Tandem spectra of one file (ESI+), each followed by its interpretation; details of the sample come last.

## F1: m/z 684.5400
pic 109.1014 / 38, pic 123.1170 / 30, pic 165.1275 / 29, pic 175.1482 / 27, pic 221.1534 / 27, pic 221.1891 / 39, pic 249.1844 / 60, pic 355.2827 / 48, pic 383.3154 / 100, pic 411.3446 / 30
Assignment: Low-mass fragments fit 165.1275 C11H17O+, 123.1170 C9H15+, 109.1014 C8H13+. It comes off at 8.5 min.

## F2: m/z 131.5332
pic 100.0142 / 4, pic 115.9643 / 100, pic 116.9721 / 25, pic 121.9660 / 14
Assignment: Reads as inorganic or metal-containing ion. It comes off at 8.5 min.

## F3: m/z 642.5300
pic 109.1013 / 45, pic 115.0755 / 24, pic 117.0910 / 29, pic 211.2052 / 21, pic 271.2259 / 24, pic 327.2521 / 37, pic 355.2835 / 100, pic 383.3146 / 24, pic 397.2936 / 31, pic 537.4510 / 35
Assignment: Low-mass fragments fit 117.0910 C6H13O2+, 115.0755 C6H11O2+, 109.1013 C8H13+. It comes off at 8.6 min.

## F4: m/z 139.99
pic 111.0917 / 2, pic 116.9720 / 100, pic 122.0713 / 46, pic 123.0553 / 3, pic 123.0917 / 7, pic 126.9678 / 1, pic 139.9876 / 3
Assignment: Unassigned. It comes off at 8.6 min.

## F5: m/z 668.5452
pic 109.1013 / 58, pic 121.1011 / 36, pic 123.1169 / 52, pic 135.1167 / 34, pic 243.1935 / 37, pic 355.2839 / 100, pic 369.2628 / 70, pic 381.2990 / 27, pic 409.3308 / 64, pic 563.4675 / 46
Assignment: Low-mass fragments fit 135.1167 C10H15+, 123.1169 C9H15+, 109.1013 C8H13+. It comes off at 8.6 min.

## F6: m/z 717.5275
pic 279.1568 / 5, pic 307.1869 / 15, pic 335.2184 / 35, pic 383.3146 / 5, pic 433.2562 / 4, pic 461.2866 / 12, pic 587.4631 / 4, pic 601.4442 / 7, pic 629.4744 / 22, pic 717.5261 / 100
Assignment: No annotation. It comes off at 8.6 min.

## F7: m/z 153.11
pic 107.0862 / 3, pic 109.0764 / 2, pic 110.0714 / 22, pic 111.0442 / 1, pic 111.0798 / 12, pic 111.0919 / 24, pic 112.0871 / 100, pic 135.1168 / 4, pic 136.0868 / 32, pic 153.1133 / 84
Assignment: No annotation. It comes off at 8.6 min.

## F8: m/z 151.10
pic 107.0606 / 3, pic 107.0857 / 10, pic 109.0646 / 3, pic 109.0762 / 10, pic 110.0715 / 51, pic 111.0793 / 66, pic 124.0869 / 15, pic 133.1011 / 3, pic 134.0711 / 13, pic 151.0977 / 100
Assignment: Low-mass fragments fit 110.0715 C5H8N3+, 109.0762 C6H9N2+, 107.0857 C8H11+. Possible markers: 110.0715 (histidine immonium). It comes off at 8.7 min.

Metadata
Listed for the study as a whole: Homo sapiens, Felis catus
Mass spectrometer: qExactive
Study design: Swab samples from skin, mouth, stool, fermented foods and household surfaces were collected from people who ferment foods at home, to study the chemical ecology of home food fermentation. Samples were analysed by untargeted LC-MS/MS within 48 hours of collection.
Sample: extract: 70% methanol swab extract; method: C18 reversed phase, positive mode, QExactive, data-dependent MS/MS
Title: Fermentation Festival Samples GNPS
